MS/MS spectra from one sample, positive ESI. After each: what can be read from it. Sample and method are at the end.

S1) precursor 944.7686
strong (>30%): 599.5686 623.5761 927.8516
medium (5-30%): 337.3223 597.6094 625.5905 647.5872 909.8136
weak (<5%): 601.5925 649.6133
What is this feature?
Ion formula probably C61H102NO6+. This scan alone may not settle the call. Elutes at 1590 s.

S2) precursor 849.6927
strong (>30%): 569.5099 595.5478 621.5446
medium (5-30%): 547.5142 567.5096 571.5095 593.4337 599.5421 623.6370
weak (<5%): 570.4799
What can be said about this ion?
Composition C53H94NaO6+; not identified further. This scan alone may not settle the call. Elutes at 1607 s.

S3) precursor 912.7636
strong (>30%): 601.5773 [C37H77O5+] 895.7577 912.7634 [C57H102NO7+ precursor]
medium (5-30%): 603.5712 [C40H75O3+] 613.4943 877.7523 [C57H99NO5+•]
weak (<5%): 277.2226 599.6086 615.5976 851.8749
Annotation?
Ion formula probably C57H102NO7+. Elutes at 1584 s.

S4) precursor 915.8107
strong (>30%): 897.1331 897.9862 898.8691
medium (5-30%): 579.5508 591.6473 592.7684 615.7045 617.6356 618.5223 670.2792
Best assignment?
Ion formula probably C57H107N2O6+. This ion alone may not settle the call. Elutes at 1665 s.

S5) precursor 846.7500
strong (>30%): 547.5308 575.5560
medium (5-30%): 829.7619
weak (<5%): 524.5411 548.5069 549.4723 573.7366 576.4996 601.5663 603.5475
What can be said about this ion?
Composition C53H100NO6+; not identified further. This scan alone may not settle the call. Elutes at 1628 s.

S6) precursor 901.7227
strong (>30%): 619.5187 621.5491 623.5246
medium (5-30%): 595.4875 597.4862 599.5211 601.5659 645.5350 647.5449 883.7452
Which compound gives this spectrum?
Composition C57H98NaO6+; not identified further. This scan alone may not settle the call. Elutes at 1622 s.

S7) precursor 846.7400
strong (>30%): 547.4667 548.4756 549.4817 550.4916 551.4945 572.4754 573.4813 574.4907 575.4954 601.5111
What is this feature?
No confident formula. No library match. Elutes at 1613 s.

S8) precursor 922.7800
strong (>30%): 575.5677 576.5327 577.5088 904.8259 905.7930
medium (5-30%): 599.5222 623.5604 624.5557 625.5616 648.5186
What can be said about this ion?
Composition C59H104NO6+; not identified further. This scan alone may not settle the call. Elutes at 1617 s.

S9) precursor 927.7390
strong (>30%): 623.5913 645.5914 647.5980 [C42H79O4+] 671.5924 [C42H80NaO4+]
medium (5-30%): 597.5466 [C37H73O5+] 601.6034 624.6249 646.5977 648.6064 909.8119
Which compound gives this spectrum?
C59H100NaO6+; most likely C59H100O6 as [M+Na]+. No structure assigned. This scan alone may not settle the call. Estimated probability 0.90. Elutes at 1630 s.

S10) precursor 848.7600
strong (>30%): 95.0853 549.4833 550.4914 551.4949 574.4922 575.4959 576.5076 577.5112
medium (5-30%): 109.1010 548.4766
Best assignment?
Composition C53H100NO6+; not identified further. The selected precursor is its M+2 isotope peak. Elutes at 1641 s.

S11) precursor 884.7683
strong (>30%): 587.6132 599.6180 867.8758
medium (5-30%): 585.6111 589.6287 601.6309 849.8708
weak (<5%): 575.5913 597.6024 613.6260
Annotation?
Ion formula probably C56H102NO6+. Elutes at 1624 s.

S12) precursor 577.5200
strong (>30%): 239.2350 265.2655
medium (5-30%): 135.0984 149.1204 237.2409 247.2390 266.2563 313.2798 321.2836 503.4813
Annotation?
Composition C37H69O4+; not identified further. This scan alone may not settle the call. Much of the strong signal is not assigned to this ion. Elutes at 1662 s.

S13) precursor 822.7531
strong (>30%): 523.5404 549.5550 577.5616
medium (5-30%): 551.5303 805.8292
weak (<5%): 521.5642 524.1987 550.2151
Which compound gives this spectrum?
Ion formula probably C51H100NO6+. This scan alone may not settle the call. Elutes at 1659 s.

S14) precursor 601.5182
strong (>30%): 95.0853 [C7H11+] 109.1011 [C8H13+] 601.5187 [C39H69O4+ precursor]
medium (5-30%): 97.1010 [C7H13+] 121.1012 [C9H13+] 123.1169 [C9H15+] 135.1170 [C10H15+] 149.1326 [C11H17+] 263.2372 [C18H31O+] 265.2528 [C18H33O+]
Which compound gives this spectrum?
Ion formula probably C39H69O4+. Estimated probability 0.85. Elutes at 1636 s.

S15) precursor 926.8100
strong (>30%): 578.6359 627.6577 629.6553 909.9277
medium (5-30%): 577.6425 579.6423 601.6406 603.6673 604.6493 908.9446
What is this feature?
Ion formula probably C59H106NO6+. The selected precursor is its M+2 isotope peak. Elutes at 1667 s.

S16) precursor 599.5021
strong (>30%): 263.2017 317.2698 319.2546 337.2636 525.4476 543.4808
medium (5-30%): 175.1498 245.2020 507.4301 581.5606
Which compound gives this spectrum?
Ion formula probably C39H67O4+. Elutes at 1639 s.

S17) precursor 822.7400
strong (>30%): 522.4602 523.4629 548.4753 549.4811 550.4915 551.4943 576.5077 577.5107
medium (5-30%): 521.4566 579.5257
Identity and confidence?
No confident formula. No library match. Elutes at 1629 s.

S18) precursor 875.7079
strong (>30%): 595.5463 [C41H71O2+] 597.5342 619.5270
medium (5-30%): 573.5523 575.5798 593.5406 621.5355 623.5560 [C37H76NaO5+] 857.7801
weak (<5%): 620.5223
Best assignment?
Composition C55H96NaO6+; not identified further. This scan alone may not settle the call. Estimated probability 0.96. Elutes at 1617 s.

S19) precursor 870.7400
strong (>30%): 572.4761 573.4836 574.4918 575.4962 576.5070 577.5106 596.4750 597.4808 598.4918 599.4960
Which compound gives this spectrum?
No confident formula. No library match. Elutes at 1592 s.

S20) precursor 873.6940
strong (>30%): 593.5834 595.5636 [C38H75O4+] 619.5620 [C38H76NaO4+]
medium (5-30%): 571.5881 573.5942 [C38H78NaO+] 597.5561 [C39H74NaO2+] 621.5793
weak (<5%): 591.5505 594.7589 855.8651
What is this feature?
Composition C55H94NaO6+; not identified further. This scan alone may not settle the call. Estimated probability 0.96. Elutes at 1584 s.

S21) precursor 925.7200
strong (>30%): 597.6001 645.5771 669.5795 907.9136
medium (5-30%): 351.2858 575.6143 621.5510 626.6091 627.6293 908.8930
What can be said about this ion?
Composition C59H98NaO6+; not identified further. This scan alone may not settle the call. Elutes at 1619 s.

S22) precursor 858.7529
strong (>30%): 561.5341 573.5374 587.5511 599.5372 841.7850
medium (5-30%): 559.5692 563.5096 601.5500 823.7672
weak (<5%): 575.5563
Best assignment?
Ion formula probably C54H100NO6+. Elutes at 1620 s.

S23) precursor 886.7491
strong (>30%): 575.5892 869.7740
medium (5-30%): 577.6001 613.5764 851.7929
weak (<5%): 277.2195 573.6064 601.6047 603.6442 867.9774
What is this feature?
Ion formula probably C55H100NO7+. This scan alone may not settle the call. Elutes at 1581 s.

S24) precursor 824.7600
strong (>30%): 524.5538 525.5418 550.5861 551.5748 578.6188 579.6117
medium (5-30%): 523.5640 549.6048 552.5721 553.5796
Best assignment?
Ion formula probably C51H100NO6+. The selected precursor is its M+2 isotope peak. Elutes at 1662 s.

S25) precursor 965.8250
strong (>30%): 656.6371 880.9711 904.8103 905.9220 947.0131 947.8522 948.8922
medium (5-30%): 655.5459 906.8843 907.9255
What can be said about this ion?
Ion formula probably C61H109N2O6+. This ion alone may not settle the call. Elutes at 1655 s.

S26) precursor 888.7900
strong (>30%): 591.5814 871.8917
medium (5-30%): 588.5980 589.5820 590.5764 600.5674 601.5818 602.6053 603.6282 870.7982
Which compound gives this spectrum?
Ion formula probably C56H104NO6+. The selected precursor is its M+2 isotope peak. Elutes at 1656 s.

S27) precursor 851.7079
strong (>30%): 569.5564 571.5405 [C37H72NaO2+] 595.5489 597.5569 [C39H74NaO2+] 623.5725 [C41H76NaO2+]
medium (5-30%): 549.5674 573.5524 575.5840
weak (<5%): 547.5463 [C37H71O2+] 596.7172
Which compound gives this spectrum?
C53H96NaO6+; most likely C53H96O6 as [M+Na]+. No structure assigned. This scan alone may not settle the call. Estimated probability 0.87. Elutes at 1634 s.

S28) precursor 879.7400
strong (>30%): 597.5189 599.5234 [C36H71O6+] 623.5204 [C36H72NaO6+]
medium (5-30%): 575.5151 [C39H68NaO+] 577.5589 578.5306 600.5060 601.5450 624.4915 861.7886
Identity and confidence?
C55H100NaO6+; most likely C55H100O6 as [M+Na]+. No structure assigned. This scan alone may not settle the call. Estimated probability 0.92. Elutes at 1665 s.

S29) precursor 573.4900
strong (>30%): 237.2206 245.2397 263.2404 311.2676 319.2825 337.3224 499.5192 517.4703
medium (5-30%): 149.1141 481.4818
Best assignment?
No confident formula. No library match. Elutes at 1636 s.

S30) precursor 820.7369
strong (>30%): 523.5184 547.5320 575.5402 [C38H71O3+]
medium (5-30%): 521.5660 [C36H73O+] 549.5398 577.6599 603.6621 803.7741
weak (<5%): 551.5543 785.8264
What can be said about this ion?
Composition C51H98NO6+; not identified further. Class: Glycerolipids. This scan alone may not settle the call. Estimated probability 0.98. Elutes at 1637 s.

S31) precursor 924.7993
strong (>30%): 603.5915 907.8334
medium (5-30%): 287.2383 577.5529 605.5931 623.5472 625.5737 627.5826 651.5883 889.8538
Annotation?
Ion formula probably C59H106NO6+. Elutes at 1663 s.

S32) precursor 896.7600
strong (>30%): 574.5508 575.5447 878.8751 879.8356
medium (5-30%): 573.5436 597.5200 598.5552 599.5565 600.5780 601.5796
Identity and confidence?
Ion formula probably C57H100NO6+. The selected precursor is its M+2 isotope peak. Elutes at 1598 s.

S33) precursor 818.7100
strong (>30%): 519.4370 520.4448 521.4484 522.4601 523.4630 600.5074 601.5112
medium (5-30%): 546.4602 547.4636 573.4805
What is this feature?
No confident formula. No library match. Elutes at 1575 s.

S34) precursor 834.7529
strong (>30%): 535.5115 537.5099 561.5135 [C36H67NO3+•] 575.5419 [C38H71O3+] 577.5385 592.5314 [C37H70NO4+]
medium (5-30%): 545.4865 549.4927 563.5077 817.8033
What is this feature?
Ion formula probably C52H100NO6+. Estimated probability 0.64. Elutes at 1656 s.

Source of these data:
Mass spectrometer: LTQ Velos ETD
Study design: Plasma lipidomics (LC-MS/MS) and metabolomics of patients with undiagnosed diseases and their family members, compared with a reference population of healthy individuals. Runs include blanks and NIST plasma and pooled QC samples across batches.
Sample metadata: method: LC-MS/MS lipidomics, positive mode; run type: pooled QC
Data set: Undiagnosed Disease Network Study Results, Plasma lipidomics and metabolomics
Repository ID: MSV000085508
